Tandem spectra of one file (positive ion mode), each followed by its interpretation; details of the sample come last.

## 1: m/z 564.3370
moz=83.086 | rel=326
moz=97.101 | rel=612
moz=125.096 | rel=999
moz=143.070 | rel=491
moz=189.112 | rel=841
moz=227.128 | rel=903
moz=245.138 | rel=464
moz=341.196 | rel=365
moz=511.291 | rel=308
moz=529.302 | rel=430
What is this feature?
Tentative composition C27H50NO11+. Retention time: 4.8 min.
Fragment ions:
- 83.086 C6H11+
- 97.101 C7H13+
- 125.096 C8H13O+
- 143.070 C7H11O3+
- 189.112 C9H17O4+
- 227.128 C12H19O4+
- 245.138 C12H21O5+
- 341.196 C18H29O6+
- 511.291 C27H43O9+
- 529.302 C27H45O10+

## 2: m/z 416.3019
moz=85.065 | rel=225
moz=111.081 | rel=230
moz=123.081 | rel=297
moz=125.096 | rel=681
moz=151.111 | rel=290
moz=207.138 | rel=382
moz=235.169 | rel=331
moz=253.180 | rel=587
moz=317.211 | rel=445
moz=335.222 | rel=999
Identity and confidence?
Fragments with one fitting formula: 125.096 C8H13O+, 123.081 C8H11O+, 111.081 C7H11O+, 85.065 C5H9O+. Tentative formulas, best first: C22H42NO6+ (95% of fragment height). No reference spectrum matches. Retention time: 4.8 min.

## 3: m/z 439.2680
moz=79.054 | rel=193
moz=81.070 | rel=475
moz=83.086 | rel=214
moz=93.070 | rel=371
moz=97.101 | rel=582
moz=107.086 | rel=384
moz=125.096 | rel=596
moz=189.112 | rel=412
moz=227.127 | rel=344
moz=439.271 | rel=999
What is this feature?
Tentative composition C24H39O7+. Confidence 0.74. Retention time: 4.8 min.
Fragment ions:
- 79.054 C6H7+
- 81.070 C6H9+
- 83.086 C6H11+
- 93.070 C7H9+
- 97.101 C7H13+
- 107.086 C8H11+
- 125.096 C8H13O+
- 189.112 C9H17O4+
- 227.127 C12H19O4+
- 439.271 precursor

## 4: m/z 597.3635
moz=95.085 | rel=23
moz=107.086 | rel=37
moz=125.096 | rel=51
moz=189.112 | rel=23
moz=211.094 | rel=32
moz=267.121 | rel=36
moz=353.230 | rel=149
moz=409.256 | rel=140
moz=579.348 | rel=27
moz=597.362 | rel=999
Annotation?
Ion C30H54NaO10+, likely [M+Na]+ of C30H54O10; structure open. Confidence 0.83. Retention time: 4.8 min.
Fragment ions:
- 95.085 C7H11+
- 107.086 C8H11+
- 125.096 C8H13O+
- 189.112 C9H17O4+
- 211.094 C9H16NaO4+
- 267.121 C12H20NaO5+
- 353.230 C18H34NaO5+
- 409.256 C21H38NaO6+
- 579.348 C30H52NaO9+
- 597.362 precursor

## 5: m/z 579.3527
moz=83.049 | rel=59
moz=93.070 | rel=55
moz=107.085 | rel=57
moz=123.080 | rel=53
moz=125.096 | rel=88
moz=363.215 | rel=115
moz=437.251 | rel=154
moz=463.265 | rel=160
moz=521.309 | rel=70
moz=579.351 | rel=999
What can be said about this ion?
Tentative composition C32H51O9+. Retention time: 4.8 min.

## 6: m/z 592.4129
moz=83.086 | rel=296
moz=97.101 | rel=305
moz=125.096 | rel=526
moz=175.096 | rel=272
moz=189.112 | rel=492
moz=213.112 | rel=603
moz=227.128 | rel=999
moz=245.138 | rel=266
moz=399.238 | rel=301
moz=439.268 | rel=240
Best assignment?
Fragments with one fitting formula: 125.096 C8H13O+, 97.101 C7H13+, 83.086 C6H11+. Formula: undetermined. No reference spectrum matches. Retention time: 4.8 min.

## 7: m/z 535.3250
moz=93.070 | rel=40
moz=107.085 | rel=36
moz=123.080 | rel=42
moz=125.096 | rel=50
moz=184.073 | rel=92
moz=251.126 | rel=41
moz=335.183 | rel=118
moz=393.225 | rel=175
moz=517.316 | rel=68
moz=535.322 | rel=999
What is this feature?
Precursor loses H2O to 517.316. Fragments with one fitting formula: 125.096 C8H13O+, 123.080 C8H11O+, 107.085 C8H11+, 93.070 C7H9+. Formula: undetermined. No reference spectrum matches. Retention time: 4.8 min.

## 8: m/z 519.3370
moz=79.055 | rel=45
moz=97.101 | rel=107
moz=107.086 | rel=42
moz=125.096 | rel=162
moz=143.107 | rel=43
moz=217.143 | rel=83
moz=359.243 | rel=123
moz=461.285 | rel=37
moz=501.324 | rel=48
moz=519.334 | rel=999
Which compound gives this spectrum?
Fragments with one fitting formula: 143.107 C8H15O2+, 125.096 C8H13O+, 107.086 C8H11+, 97.101 C7H13+, 79.055 C6H7+. Formula: undetermined. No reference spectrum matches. Retention time: 4.9 min.

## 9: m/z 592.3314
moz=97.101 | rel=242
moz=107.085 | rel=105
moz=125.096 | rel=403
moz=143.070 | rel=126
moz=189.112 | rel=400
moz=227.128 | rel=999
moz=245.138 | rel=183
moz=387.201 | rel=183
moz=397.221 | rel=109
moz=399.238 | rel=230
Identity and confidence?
Tentative composition C28H50NO12+. Retention time: 4.9 min.
Fragment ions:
- 97.101 C7H13+
- 107.085 C8H11+
- 125.096 C8H13O+
- 143.070 C7H11O3+
- 189.112 C9H17O4+
- 227.128 C12H19O4+
- 245.138 C12H21O5+
- 387.201 C19H31O8+
- 397.221 C21H33O7+
- 399.238 C21H35O7+

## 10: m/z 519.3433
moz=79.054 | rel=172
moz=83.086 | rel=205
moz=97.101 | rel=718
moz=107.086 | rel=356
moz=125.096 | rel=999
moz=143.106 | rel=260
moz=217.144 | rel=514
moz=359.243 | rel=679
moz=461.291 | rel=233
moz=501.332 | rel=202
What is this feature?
Precursor loses H2O to 501.332. Tentative formulas, best first: C29H47N2O6+ (93% of fragment height). Assuming C29H47N2O6+: fragment formulas: 501.332 C29H45N2O5+, 461.291 C27H41O6+, 359.243 C19H35O6+, 217.144 C11H21O4+, 143.106 C8H15O2+, 125.096 C8H13O+, 107.086 C8H11+, 97.101 C7H13+, 83.086 C6H11+, 79.054 C6H7+. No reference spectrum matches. Retention time: 4.9 min.

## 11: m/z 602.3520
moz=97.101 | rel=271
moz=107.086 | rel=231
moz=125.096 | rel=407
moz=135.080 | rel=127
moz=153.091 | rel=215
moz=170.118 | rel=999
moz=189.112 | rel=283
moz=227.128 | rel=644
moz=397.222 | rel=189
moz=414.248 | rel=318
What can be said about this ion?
Tentative composition C30H52NO11+. Confidence 0.67. Retention time: 4.9 min.
Fragment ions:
- 97.101 C7H13+
- 107.086 C8H11+
- 125.096 C8H13O+
- 135.080 C9H11O+
- 153.091 C9H13O2+
- 170.118 C9H16NO2+
- 189.112 C9H17O4+
- 227.128 C12H19O4+
- 397.222 C21H33O7+
- 414.248 C21H36NO7+

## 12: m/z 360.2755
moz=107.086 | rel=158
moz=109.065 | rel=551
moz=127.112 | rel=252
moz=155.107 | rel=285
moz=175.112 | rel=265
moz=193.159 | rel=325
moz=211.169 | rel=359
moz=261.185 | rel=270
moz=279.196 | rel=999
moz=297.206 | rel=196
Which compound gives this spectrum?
Tentative formulas, best first: C19H38NO5+ (100% of fragment height). Assuming C19H38NO5+: peaks explained: 297.206 C17H29O4+, 279.196 C17H27O3+, 261.185 C17H25O2+, 211.169 C13H23O2+, 193.159 C13H21O+, 175.112 C12H15O+, 155.107 C9H15O2+, 127.112 C8H15O+, 109.065 C7H9O+, 107.086 C8H11+. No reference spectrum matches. Retention time: 4.9 min.

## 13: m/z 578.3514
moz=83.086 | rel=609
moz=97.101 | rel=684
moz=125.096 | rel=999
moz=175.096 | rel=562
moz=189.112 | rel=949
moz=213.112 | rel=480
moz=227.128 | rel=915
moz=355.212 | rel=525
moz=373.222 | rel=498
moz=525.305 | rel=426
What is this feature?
Tentative composition C28H52NO11+. Retention time: 4.9 min.
Fragment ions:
- 83.086 C6H11+
- 97.101 C7H13+
- 125.096 C8H13O+
- 175.096 C8H15O4+
- 189.112 C9H17O4+
- 213.112 C11H17O4+
- 227.128 C12H19O4+
- 355.212 C19H31O6+
- 373.222 C19H33O7+
- 525.305 C28H45O9+

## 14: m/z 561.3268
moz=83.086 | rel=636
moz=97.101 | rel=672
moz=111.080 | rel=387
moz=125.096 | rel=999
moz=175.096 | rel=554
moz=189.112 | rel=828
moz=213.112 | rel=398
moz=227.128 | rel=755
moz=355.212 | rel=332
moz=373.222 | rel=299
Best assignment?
Tentative composition C28H49O11+. Retention time: 4.9 min.
Fragment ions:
- 83.086 C6H11+
- 97.101 C7H13+
- 111.080 C7H11O+
- 125.096 C8H13O+
- 175.096 C8H15O4+
- 189.112 C9H17O4+
- 213.112 C11H17O4+
- 227.128 C12H19O4+
- 355.212 C19H31O6+
- 373.222 C19H33O7+

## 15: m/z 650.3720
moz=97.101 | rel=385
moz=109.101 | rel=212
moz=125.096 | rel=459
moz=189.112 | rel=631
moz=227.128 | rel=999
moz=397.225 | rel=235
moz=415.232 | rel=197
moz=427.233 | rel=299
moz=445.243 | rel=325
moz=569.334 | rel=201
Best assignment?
Tentative composition C31H56NO13+. Retention time: 5.0 min.
Fragment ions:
- 97.101 C7H13+
- 109.101 C8H13+
- 125.096 C8H13O+
- 189.112 C9H17O4+
- 227.128 C12H19O4+
- 415.232 C21H35O8+
- 427.233 C22H35O8+
- 445.243 C22H37O9+
- 569.334 C30H49O10+

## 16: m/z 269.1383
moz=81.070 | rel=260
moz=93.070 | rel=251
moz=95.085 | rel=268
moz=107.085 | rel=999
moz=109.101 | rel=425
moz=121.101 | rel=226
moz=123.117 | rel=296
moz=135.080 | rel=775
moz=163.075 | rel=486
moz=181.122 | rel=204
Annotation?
Ion C14H21O5+, likely [M+H]+ of C14H20O5; structure open. Confidence 0.72. Retention time: 5.0 min.
Fragment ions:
- 81.070 C6H9+
- 93.070 C7H9+
- 95.085 C7H11+
- 107.085 C8H11+
- 109.101 C8H13+
- 121.101 C9H13+
- 123.117 C9H15+
- 135.080 C9H11O+
- 163.075 C10H11O2+
- 181.122 C11H17O2+
Chance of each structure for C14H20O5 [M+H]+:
- C=C(COC(C)=O)CC1(C(=O)OCC)CCCC1=O: 0.05
- CCOC(=O)C1=COC(OC(C)=O)C2C(C)CCC12: 0.05
- CCOC(=O)C1(CC=CCOC(C)=O)CCCC1=O: 0.03
- other: 0.87

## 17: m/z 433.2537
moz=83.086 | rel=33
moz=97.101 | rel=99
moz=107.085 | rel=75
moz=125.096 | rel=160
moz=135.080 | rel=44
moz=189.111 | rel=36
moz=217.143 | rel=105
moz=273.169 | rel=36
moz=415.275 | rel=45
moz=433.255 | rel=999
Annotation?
Fragments with one fitting formula: 135.080 C9H11O+, 125.096 C8H13O+, 107.085 C8H11+, 97.101 C7H13+, 83.086 C6H11+. Tentative formulas, best first: C20H37N2O8+ (95% of fragment height). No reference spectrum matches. Retention time: 5.0 min.

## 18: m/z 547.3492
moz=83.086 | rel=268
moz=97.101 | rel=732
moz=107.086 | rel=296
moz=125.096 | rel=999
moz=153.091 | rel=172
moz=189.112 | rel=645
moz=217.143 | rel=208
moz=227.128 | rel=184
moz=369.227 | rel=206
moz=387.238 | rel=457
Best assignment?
Ion C28H51O10+, likely [M+H]+ of C28H50O10; structure open. Confidence 0.83. Retention time: 5.0 min.
Fragment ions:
- 83.086 C6H11+
- 97.101 C7H13+
- 107.086 C8H11+
- 125.096 C8H13O+
- 153.091 C9H13O2+
- 189.112 C9H17O4+
- 217.143 C11H21O4+
- 227.128 C12H19O4+
- 369.227 C20H33O6+
- 387.238 C20H35O7+

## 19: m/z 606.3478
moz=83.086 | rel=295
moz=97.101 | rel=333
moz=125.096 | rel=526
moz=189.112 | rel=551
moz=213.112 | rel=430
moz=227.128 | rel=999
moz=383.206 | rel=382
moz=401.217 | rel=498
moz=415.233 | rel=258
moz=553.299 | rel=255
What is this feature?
Tentative composition C29H52NO12+. Retention time: 5.0 min.
Fragment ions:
- 83.086 C6H11+
- 97.101 C7H13+
- 125.096 C8H13O+
- 189.112 C9H17O4+
- 213.112 C11H17O4+
- 227.128 C12H19O4+
- 383.206 C20H31O7+
- 401.217 C20H33O8+
- 415.233 C21H35O8+
- 553.299 C29H45O10+

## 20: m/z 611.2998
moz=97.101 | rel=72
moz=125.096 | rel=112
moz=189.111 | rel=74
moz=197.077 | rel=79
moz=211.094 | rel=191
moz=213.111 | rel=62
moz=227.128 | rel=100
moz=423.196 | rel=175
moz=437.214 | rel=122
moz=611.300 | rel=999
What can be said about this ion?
Tentative composition C29H48NaO12+. Retention time: 5.0 min.
Fragment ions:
- 97.101 C7H13+
- 125.096 C8H13O+
- 211.094 C9H16NaO4+
- 227.128 C12H19O4+
- 437.214 C21H34NaO8+
- 611.300 precursor

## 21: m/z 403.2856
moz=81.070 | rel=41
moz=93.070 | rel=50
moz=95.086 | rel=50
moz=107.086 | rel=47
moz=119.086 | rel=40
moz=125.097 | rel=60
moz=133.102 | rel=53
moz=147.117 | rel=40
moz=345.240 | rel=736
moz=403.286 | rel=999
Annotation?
Fragments with one fitting formula: 147.117 C11H15+, 125.097 C8H13O+, 119.086 C9H11+, 107.086 C8H11+, 95.086 C7H11+, 93.070 C7H9+, 81.070 C6H9+. Formula: undetermined. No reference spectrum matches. Retention time: 5.1 min.

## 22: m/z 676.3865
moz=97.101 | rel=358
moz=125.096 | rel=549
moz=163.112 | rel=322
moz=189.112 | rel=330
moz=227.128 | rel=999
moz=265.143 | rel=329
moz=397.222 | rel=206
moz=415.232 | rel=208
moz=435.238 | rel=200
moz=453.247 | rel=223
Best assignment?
Fragments with one fitting formula: 163.112 C11H15O+, 125.096 C8H13O+, 97.101 C7H13+. Formula: undetermined. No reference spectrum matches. Retention time: 5.1 min.

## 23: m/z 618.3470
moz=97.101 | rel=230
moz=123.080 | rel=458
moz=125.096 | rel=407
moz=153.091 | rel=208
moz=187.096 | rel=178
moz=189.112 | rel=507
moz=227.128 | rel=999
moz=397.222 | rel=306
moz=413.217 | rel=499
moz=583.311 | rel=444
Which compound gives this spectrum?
Precursor loses H2O + NH3 to 583.311. Fragments with one fitting formula: 125.096 C8H13O+, 123.080 C8H11O+, 97.101 C7H13+. Tentative formulas, best first: C30H52NO12+ (100% of fragment height). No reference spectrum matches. Retention time: 5.1 min.

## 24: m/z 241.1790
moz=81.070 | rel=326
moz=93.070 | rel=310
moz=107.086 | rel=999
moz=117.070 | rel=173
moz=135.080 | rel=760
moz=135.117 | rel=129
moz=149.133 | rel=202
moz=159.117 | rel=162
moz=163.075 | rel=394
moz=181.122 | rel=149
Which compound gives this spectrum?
Tentatively the lipid FA 12:2;O ethyl ester (C14H24O3, [M+H]+). Confidence 0.56. Retention time: 5.1 min.
Fragment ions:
- 81.070 C6H9+
- 93.070 C7H9+
- 107.086 C8H11+
- 117.070 C9H9+
- 135.117 C10H15+
- 149.133 C11H17+
- 159.117 C12H15+
- 181.122 C11H17O2+

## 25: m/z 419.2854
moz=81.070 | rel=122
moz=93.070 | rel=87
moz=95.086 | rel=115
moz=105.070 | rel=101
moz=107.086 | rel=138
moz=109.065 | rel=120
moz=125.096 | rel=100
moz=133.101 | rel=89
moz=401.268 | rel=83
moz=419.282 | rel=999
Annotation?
Fragments with one fitting formula: 133.101 C10H13+, 125.096 C8H13O+, 109.065 C7H9O+, 107.086 C8H11+, 105.070 C8H9+, 95.086 C7H11+, 93.070 C7H9+, 81.070 C6H9+. Tentative formulas, best first: C19H39N4O6+ (95% of fragment height). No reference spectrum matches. Retention time: 5.1 min.

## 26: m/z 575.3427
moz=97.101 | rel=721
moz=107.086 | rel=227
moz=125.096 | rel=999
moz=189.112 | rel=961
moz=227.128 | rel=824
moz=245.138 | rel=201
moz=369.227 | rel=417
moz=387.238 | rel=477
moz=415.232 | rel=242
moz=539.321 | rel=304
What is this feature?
Tentative composition C29H51O11+. Retention time: 5.1 min.
Fragment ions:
- 97.101 C7H13+
- 107.086 C8H11+
- 125.096 C8H13O+
- 189.112 C9H17O4+
- 227.128 C12H19O4+
- 245.138 C12H21O5+
- 369.227 C20H33O6+
- 387.238 C20H35O7+
- 415.232 C21H35O8+
- 539.321 C29H47O9+

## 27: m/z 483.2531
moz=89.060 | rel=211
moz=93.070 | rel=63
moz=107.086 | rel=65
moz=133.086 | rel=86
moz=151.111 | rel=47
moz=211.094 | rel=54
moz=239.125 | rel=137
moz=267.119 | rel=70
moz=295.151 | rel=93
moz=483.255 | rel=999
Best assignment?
Fragments with one fitting formula: 107.086 C8H11+, 93.070 C7H9+, 89.060 C4H9O2+. Often a marker: 89.060 (polyethylene glycol unit); isomers are possible. Formula: undetermined. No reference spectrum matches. Retention time: 5.2 min.

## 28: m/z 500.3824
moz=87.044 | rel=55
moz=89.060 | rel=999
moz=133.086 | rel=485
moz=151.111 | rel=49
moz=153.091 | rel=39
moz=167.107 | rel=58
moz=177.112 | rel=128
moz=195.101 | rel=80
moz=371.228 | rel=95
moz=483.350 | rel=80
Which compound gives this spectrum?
Fragments with one fitting formula: 133.086 C6H13O3+, 89.060 C4H9O2+, 87.044 C4H7O2+. Often a marker: 133.086 (polyethylene glycol unit), 89.060 (polyethylene glycol unit); isomers are possible. Formula: undetermined. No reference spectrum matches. Retention time: 5.2 min.

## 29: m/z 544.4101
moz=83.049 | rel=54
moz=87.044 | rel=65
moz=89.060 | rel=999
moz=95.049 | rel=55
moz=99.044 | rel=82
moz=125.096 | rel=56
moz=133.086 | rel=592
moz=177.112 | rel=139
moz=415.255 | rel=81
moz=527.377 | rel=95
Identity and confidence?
Fragments with one fitting formula: 133.086 C6H13O3+, 125.096 C8H13O+, 99.044 C5H7O2+, 95.049 C6H7O+, 89.060 C4H9O2+, 87.044 C4H7O2+, 83.049 C5H7O+. Often a marker: 133.086 (polyethylene glycol unit), 89.060 (polyethylene glycol unit); isomers are possible. Formula: undetermined. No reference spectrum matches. Retention time: 5.2 min.

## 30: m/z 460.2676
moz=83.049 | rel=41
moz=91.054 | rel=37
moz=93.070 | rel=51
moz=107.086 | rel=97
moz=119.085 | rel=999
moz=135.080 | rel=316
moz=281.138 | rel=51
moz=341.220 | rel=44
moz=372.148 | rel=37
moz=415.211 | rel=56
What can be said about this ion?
Tentative composition C26H38NO6+. A better scan would help confirm this. Confidence 0.69. Retention time: 5.2 min.
Fragment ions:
- 83.049 C5H7O+
- 93.070 C7H9+
- 107.086 C8H11+
- 119.085 C9H11+
- 135.080 C9H11O+
- 281.138 C15H21O5+
- 415.211 C24H31O6+

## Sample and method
Study organism: Homo sapiens
Instrument: Q Exactive
Run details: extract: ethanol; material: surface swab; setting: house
Title: Homechem LCMS data
